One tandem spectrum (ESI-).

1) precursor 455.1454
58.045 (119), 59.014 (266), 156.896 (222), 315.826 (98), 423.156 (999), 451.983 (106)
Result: Candidate ion formulas, none certain: C23H23N2O8- 0.42. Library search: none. The spectrum may be mixed. RT 6.3 min. Collision energy 30.

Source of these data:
Species: Caenorhabditis elegans
Instrument: Thermo Orbitrap ID-X Tribrid
Run details: time: day 1 adult; method: negative mode lipidomics, C18; medium: NGM plates with OP50, 51 mM NaCl; genotype: osm-8(dr170) ptr-23(dr180) double mutant; material: whole worms (day 1 adults); chromatography: Reversed phase; Thermo Accucore Vanquish C18+ UHPLC (100 x 2.1mm, 1.5um)
Data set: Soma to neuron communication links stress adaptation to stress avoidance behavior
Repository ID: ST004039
